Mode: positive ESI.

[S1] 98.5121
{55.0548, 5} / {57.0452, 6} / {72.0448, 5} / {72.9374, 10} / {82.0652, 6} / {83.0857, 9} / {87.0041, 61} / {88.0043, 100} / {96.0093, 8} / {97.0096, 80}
Unassigned. It comes off at 325 s.

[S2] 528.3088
{62.0605, 67} "C2H8NO+" / {67.0546, 35} "C5H7+" / {79.0544, 24} "C6H7+" / {81.0701, 35} "C6H9+" / {91.0544, 31} "C7H7+" / {93.0700, 31} "C7H9+" / {95.0856, 32} "C7H11+" / {104.1071, 47} "C5H14NO+" / {387.2895, 100} "C25H39O3+" / {388.2932, 32}
Best ion formula, uncertain: C27H47NO7P+. It comes off at 310 s.

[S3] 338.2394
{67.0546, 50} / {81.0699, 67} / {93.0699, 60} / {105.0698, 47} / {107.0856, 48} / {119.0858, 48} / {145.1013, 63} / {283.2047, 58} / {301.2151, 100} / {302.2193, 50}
Best ion formula, uncertain: C20H33O4+. The selected precursor is its M+1 isotope peak. It comes off at 255 s.

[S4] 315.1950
{57.0704, 15} "C4H9+" / {71.0859, 13} "C5H11+" / {85.1013, 9} "C6H13+" / {95.0856, 13} "C7H11+" / {187.1120, 100} "C13H15O+" / {188.1155, 17} / {199.1120, 9} "C14H15O+" / {256.0028, 21} / {312.0286, 10} / {315.1953, 54} "C20H27O3+ (precursor)"
Tentatively CC(C)c1ccc2c(c1)C(=O)CC1C(C)(C(=O)O)CCCC21C (C20H26O3, [M+H]+). Likely class: Prenol lipids. It comes off at 310 s.
Structure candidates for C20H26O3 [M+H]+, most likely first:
CC(C)c1ccc2c(c1)C(=O)CC1C(C)(C(=O)O)CCCC21C (51%)
CC(C)c1ccc2c(c1)C(=O)CC1C(C)(OC=O)CCCC21C (8%)
CC(C)c1ccc2c(c1)C(=O)CC1(C)C(C(=O)O)CCCC21C (5%)
not listed (36%)

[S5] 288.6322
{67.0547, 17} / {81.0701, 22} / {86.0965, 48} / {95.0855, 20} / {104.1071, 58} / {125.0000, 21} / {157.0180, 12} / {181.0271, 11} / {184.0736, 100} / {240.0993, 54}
Fragments with one fitting formula: 86.0965 C5H12N+, 81.0701 C6H9+, 67.0547 C5H7+. It comes off at 305 s.

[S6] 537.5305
{262.2523, 13} "C18H32N+" / {263.2552, 8} / {281.2943, 31} "C18H37N2+" / {282.2353, 4} / {282.2490, 4} / {282.2776, 100} "C18H36NO+" / {283.2814, 24} / {299.3046, 20} "C18H39N2O+" / {300.3085, 4} / {537.5355, 4} "C34H69N2O2+ (precursor)"
Tentatively N-[2-(hexadecanoylamino)ethyl]hexadecanamide, CCCCCCCCCCCCCCCC(=O)NCCNC(=O)CCCCCCCCCCCCCCC or a related isomer (C34H68N2O2, [M+H]+). Likely class: Fatty Acyls. It comes off at 418 s.
Structure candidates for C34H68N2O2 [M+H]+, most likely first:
N-[2-(hexadecanoylamino)ethyl]hexadecanamide, CCCCCCCCCCCCCCCC(=O)NCCNC(=O)CCCCCCCCCCCCCCC (67%)
not listed (33%)

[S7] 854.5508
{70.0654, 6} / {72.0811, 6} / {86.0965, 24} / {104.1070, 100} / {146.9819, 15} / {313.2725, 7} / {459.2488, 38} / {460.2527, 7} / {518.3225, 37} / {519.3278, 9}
Fragments with one fitting formula: 104.1070 C5H14NO+, 86.0965 C5H12N+, 72.0811 C4H10N+, 70.0654 C4H8N+. Possible markers: 104.1070 (choline). It comes off at 311 s.

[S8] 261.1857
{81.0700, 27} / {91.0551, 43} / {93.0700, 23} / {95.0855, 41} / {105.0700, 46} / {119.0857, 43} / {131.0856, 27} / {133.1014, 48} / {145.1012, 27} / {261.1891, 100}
Formula candidates: C17H25O2+ (score 0.84, explains 71%). Assuming C17H25O2+: assigned ions: 145.1012 C11H13+, 133.1014 C10H13+, 131.0856 C10H11+, 119.0857 C9H11+, 105.0700 C8H9+, 95.0855 C7H11+, 93.0700 C7H9+, 91.0551 C7H7+, 81.0700 C6H9+. It comes off at 291 s.

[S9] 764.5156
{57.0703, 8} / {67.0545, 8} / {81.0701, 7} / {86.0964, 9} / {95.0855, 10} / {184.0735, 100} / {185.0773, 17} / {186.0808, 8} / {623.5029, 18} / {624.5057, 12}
Fragments with one fitting formula: 95.0855 C7H11+, 86.0964 C5H12N+, 81.0701 C6H9+, 67.0545 C5H7+, 57.0703 C4H9+. It comes off at 360 s.

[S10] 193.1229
{58.0657, 35} / {81.0701, 14} "C6H9+" / {93.0700, 16} "C7H9+" / {95.0491, 15} "C6H7O+" / {95.0865, 12} "C7H11+" / {119.0869, 12} / {133.1017, 29} "C10H13+" / {135.0443, 100} "C8H7O2+" / {167.0709, 17} / {193.1254, 12}
Likely formula C12H16O2 ([M+H]+, ion C12H17O2+). It comes off at 322 s.

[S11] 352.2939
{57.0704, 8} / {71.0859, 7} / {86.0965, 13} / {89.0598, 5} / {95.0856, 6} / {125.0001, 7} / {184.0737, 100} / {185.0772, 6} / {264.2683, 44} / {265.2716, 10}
Fragments with one fitting formula: 95.0856 C7H11+, 89.0598 C4H9O2+, 86.0965 C5H12N+, 71.0859 C5H11+, 57.0704 C4H9+. It comes off at 313 s.

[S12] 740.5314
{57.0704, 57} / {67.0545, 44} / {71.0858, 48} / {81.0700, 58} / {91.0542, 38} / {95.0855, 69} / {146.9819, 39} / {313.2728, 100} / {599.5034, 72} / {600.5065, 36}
Fragments with one fitting formula: 95.0855 C7H11+, 91.0542 C7H7+, 81.0700 C6H9+, 71.0858 C5H11+, 67.0545 C5H7+, 57.0704 C4H9+. Possible markers: 91.0542 (benzyl or tropylium). Formula candidates: C41H74NO10+ (score 0.47, explains 90%). It comes off at 465 s.

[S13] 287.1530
{180.0809, 100} "C13H10N+" / {181.0884, 70} "C13H11N+•" / {182.0923, 12} / {183.1051, 3} / {195.0916, 4} / {197.1075, 3} / {198.1154, 18} "C13H14N2+•" / {287.1536, 17} "C20H19N2+ (precursor)"
Likely formula C20H18N2 ([M+H]+, ion C20H19N2+). It comes off at 327 s.

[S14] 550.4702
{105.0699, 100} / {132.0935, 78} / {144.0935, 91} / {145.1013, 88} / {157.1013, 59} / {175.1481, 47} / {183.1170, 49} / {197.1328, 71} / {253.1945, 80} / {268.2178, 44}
Fragments with one fitting formula: 157.1013 C12H13+, 145.1013 C11H13+, 105.0699 C8H9+. Formula candidates: C30H64NO7+ (score 0.33, explains 100%). It comes off at 430 s.

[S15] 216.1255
{107.0603, 23} "C6H7N2+" / {134.0715, 98} "C7H8N3+" / {135.0680, 31} / {149.0840, 28} / {173.0822, 52} "C9H9N4+" / {174.0906, 38} "C9H10N4+•" / {175.0979, 100} "C9H11N4+" / {176.0948, 53} / {176.1077, 47} / {216.1244, 95} "C11H14N5+ (precursor)"
Best ion formula, uncertain: C11H14N5+. The call may need more than this one scan. It comes off at 454 s.

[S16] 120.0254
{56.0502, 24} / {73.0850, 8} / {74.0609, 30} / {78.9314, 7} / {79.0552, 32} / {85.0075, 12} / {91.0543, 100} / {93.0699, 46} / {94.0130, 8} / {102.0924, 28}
No confident match or formula. It comes off at 314 s.

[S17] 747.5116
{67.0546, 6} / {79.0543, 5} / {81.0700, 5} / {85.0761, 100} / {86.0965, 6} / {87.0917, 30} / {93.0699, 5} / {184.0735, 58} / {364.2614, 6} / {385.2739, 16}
Fragments with one fitting formula: 87.0917 C4H11N2+, 86.0965 C5H12N+, 85.0761 C4H9N2+, 79.0543 C6H7+, 67.0546 C5H7+. It comes off at 461 s.

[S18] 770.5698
{57.0703, 5} "C4H9+" / {71.0858, 5} "C5H11+" / {81.0700, 5} "C6H9+" / {86.0965, 33} "C5H12N+" / {95.0856, 7} "C7H11+" / {125.0000, 4} "C2H6O4P+" / {146.9819, 35} / {162.9556, 16} / {184.0735, 100} "C5H15NO4P+" / {185.0771, 4}
Best ion formula, uncertain: C43H81NO8P+. It comes off at 350 s.

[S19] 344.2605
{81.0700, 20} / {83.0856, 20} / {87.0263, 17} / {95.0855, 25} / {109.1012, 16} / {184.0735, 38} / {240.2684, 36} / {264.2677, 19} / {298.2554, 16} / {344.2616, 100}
Mass differences fit CH2O2 to 298.2554. Fragments with one fitting formula: 109.1012 C8H13+, 95.0855 C7H11+, 83.0856 C6H11+, 81.0700 C6H9+. It comes off at 340 s.

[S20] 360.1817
{105.0336, 39} "C7H5O+" / {106.0370, 3} / {126.0222, 3} / {163.0754, 100} "C10H11O2+" / {164.0788, 13}
Tentatively Di(propylene glycol) dibenzoate, CC(COCC(C)OC(=O)c1ccccc1)OC(=O)c1ccccc1 (C20H22O5, [M+NH4]+). Likely class: Benzene and substituted derivatives. It comes off at 321 s.
Structure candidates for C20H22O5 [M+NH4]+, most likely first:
Di(propylene glycol) dibenzoate, CC(COCC(C)OC(=O)c1ccccc1)OC(=O)c1ccccc1 (63%)
2-(2-benzoyloxypropoxy)propyl benzoate, CC(COC(=O)c1ccccc1)OCC(C)OC(=O)c1ccccc1 (14%)
2-(1-benzoyloxypropan-2-yloxy)propyl benzoate, CC(COC(=O)c1ccccc1)OC(C)COC(=O)c1ccccc1 (6%)
3-(3-benzoyloxypropoxy)propyl benzoate, O=C(OCCCOCCCOC(=O)c1ccccc1)c1ccccc1 (4%)
not listed (13%)

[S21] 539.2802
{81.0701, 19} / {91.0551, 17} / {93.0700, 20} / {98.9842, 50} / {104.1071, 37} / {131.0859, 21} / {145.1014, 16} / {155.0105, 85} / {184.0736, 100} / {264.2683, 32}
Fragments with one fitting formula: 145.1014 C11H13+, 131.0859 C10H11+, 104.1071 C5H14NO+, 93.0700 C7H9+, 91.0551 C7H7+, 81.0701 C6H9+. Possible markers: 104.1071 (choline), 91.0551 (benzyl or tropylium). It comes off at 322 s.

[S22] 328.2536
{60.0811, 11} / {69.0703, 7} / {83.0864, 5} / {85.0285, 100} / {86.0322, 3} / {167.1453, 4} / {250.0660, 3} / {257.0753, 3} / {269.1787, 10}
Fragments with one fitting formula: 85.0285 C4H5O2+, 83.0864 C6H11+, 69.0703 C5H9+, 60.0811 C3H10N+. Possible markers: 85.0285 (the acylcarnitine marker). It comes off at 243 s.

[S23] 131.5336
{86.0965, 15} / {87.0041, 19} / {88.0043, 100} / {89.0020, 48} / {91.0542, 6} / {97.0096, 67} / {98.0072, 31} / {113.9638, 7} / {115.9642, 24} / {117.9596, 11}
Unassigned. It comes off at 319 s.

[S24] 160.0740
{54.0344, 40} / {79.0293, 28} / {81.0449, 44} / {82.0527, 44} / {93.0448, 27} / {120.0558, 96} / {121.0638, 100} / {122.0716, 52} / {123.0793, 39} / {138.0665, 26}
Fragments with one fitting formula: 93.0448 C5H5N2+, 81.0449 C4H5N2+, 54.0344 C3H4N+. It comes off at 346 s.

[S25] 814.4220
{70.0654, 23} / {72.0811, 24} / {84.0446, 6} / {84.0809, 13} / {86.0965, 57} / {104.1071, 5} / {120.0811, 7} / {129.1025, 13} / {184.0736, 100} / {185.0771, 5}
Fragments with one fitting formula: 120.0811 C8H10N+, 104.1071 C5H14NO+, 86.0965 C5H12N+, 84.0809 C5H10N+, 84.0446 C4H6NO+, 72.0811 C4H10N+, 70.0654 C4H8N+. Possible markers: 70.0654 (proline immonium). It comes off at 303 s.

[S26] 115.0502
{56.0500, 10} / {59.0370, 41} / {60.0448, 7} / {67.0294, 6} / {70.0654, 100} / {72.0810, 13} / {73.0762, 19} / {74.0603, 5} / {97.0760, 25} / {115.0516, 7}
Best ion formula, uncertain: C4H7N2O2+. The call may need more than this one scan. Much of the strong signal is not assigned to this ion. It comes off at 447 s.

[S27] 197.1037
{74.0966, 38} / {83.0857, 51} "C6H11+" / {110.0714, 61} "C5H8N3+" / {112.0872, 31} "C5H10N3+" / {113.0824, 57} "C4H9N4+" / {137.0825, 88} "C6H9N4+" / {151.0978, 49} "C7H11N4+" / {155.0929, 62} "C6H11N4O+" / {156.1749, 49} / {179.0929, 100} "C8H11N4O+"
Best ion formula, uncertain: C8H13N4O2+. It comes off at 407 s.

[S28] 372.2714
{85.0283, 46} "C4H5O2+" / {107.0857, 34} "C8H11+" / {117.0700, 49} "C9H9+" / {119.0857, 38} "C9H11+" / {133.1015, 53} "C10H13+" / {147.1171, 36} "C11H15+" / {159.1170, 61} "C12H15+" / {161.0962, 35} "C11H13O+" / {355.2629, 100} / {372.2769, 46} "C20H38NO5+ (precursor)"
The ion is C20H38NO5+. It comes off at 247 s.

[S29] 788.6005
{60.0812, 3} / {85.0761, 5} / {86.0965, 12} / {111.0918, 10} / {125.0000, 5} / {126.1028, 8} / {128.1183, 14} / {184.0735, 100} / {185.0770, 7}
Fragments with one fitting formula: 111.0918 C6H11N2+, 86.0965 C5H12N+, 85.0761 C4H9N2+. It comes off at 461 s.

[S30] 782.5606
{59.0496, 2} / {60.0812, 2} / {86.0965, 15} "C5H12N+" / {125.0000, 6} / {146.9819, 10} "C2H5NaO4P+" / {184.0735, 100} / {185.0771, 5}
Best ion formula, uncertain: C42H82NNaO8P+. This scan alone may not settle the call. It comes off at 389 s.

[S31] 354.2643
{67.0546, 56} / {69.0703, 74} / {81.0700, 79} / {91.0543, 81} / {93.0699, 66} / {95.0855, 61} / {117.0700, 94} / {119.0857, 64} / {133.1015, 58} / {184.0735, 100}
Fragments with one fitting formula: 133.1015 C10H13+, 119.0857 C9H11+, 117.0700 C9H9+, 95.0855 C7H11+, 93.0699 C7H9+, 91.0543 C7H7+, 81.0700 C6H9+, 69.0703 C5H9+, 67.0546 C5H7+. Possible markers: 91.0543 (benzyl or tropylium). It comes off at 305 s.

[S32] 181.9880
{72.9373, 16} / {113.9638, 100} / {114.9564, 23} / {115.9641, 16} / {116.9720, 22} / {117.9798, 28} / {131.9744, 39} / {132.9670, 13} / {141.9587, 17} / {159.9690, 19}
Likely inorganic or metal-containing ion. It comes off at 469 s.

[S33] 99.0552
{56.0500, 36} "C3H6N+" / {57.0452, 18} "C2H5N2+" / {58.0530, 13} / {58.0656, 18} / {59.0608, 10} / {72.0446, 81} "C3H6NO+" / {72.0684, 12} / {81.0449, 22} "C4H5N2+" / {82.0652, 73} / {99.0553, 100} "C4H7N2O+ (precursor)"
Likely formula C4H6N2O ([M+H]+, ion C4H7N2O+). It comes off at 402 s.

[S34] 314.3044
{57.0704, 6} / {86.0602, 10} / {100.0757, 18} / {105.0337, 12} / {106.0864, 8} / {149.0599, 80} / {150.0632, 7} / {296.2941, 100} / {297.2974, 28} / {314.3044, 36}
Likely formula C19H39NO2 ([M+H]+, ion C19H40NO2+). It comes off at 305 s.

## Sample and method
Source: Mus musculus
Acquired on: Q-Exactive
Preparation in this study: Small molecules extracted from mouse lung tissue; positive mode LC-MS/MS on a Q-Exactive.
Time: 8 weeks
Medium: high-fat diet
Setting: On counter
Material: lung tissue
Latitude and longitude as deposited: 32.84 N, 117.26 W
Genotype: LDLR knockout
Method: positive mode LC-MS/MS, Q-Exactive
Treatment: air control
Data set: Mouse Lung Tissue Extract
